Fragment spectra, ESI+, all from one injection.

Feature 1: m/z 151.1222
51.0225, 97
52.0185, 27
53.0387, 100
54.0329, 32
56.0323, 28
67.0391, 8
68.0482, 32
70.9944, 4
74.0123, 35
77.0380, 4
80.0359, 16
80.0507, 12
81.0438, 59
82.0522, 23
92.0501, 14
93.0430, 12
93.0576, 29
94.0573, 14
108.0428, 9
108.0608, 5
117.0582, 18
Ion C9H15N2+, likely [M+H]+ of C9H14N2; structure open. It comes off at 0.7 min.
Annotated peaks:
  m/z 51.0225 C4H3+
  m/z 52.0185 C3H2N+
  m/z 53.0387 C4H5+
  m/z 54.0329 C3H4N+
  m/z 68.0482 C4H6N+
  m/z 77.0380 C6H5+
  m/z 80.0507 C5H6N+
  m/z 81.0438 C4H5N2+
  m/z 92.0501 C6H6N+
  m/z 93.0430 C5H5N2+

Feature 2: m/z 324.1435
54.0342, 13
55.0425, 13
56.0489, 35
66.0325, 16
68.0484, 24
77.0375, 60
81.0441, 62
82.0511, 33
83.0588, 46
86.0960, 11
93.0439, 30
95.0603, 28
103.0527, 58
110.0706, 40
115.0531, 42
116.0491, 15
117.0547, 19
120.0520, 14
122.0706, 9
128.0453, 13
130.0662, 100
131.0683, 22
Formula candidates: C17H18N5O2+ (96% of fragment height). By mass alone: 95.0603 C5H7N2+, 86.0960 C5H12N+, 56.0489 C3H6N+, 54.0342 C3H4N+. It comes off at 0.8 min.

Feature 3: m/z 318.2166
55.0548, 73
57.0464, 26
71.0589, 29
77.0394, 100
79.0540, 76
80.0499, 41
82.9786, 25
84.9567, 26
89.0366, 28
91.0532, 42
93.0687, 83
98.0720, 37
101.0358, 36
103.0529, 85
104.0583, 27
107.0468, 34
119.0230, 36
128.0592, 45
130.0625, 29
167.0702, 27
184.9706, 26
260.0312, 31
Formula candidates: C18H28N3O2+ (76% of fragment height). By mass alone: 80.0499 C5H6N+, 71.0589 C3H7N2+, 55.0548 C4H7+. It comes off at 1.6 min.

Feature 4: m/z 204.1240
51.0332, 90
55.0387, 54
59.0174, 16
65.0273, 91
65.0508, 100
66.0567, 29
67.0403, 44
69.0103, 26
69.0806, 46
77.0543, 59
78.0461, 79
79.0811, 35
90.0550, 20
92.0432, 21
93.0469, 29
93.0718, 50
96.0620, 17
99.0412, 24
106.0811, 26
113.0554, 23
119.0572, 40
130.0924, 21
Best ion formula, uncertain: C10H14N5+. A better scan would help confirm this. Much of the strong signal is not assigned to this ion. It comes off at 1.6 min.

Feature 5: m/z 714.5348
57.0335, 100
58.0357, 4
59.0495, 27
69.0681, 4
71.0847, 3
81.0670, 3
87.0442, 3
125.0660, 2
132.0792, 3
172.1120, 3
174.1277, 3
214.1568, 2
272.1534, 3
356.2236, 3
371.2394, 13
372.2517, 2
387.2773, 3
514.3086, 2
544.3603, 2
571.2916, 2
By mass alone: 59.0495 C3H7O+, 57.0335 C3H5O+. It comes off at 2.6 min.

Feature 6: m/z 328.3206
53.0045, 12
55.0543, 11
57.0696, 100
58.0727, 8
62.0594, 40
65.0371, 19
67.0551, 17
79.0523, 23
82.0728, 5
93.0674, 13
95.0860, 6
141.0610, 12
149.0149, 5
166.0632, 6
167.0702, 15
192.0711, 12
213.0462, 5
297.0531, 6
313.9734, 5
Tentatively NAE 18:0, CCCCCCCCCCCCCCCCCC(=O)NCCO or a related isomer (C20H41NO2, [M+H]+). It comes off at 3.0 min.
Annotated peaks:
  m/z 55.0543 C4H7+
  m/z 57.0696 C4H9+
  m/z 62.0594 C2H8NO+
  m/z 65.0371 C5H5+
  m/z 67.0551 C5H7+
  m/z 95.0860 C7H11+
Structure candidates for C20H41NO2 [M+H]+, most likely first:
  39% NAE 18:0, CCCCCCCCCCCCCCCCCC(=O)NCCO
  61% other

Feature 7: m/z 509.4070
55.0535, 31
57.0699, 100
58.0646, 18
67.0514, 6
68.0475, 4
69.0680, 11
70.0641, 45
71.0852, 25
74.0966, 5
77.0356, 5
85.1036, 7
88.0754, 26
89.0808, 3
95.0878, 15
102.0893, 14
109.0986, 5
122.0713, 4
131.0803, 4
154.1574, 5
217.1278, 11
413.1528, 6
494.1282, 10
By mass alone: 88.0754 C4H10NO+, 71.0852 C5H11+, 70.0641 C4H8N+, 69.0680 C5H9+, 58.0646 C3H8N+, 57.0699 C4H9+, 55.0535 C4H7+. It comes off at 3.2 min.

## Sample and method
Sample origin: Antarctic bacteria
Instrument: Agilent QTOF
Preparation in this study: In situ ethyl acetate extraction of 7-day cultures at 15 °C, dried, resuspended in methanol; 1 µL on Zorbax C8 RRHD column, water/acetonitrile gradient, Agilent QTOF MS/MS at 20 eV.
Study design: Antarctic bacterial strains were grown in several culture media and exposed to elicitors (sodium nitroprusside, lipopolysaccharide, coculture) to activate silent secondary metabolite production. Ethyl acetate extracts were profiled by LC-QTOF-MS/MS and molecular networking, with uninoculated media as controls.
Medium: YES
Project: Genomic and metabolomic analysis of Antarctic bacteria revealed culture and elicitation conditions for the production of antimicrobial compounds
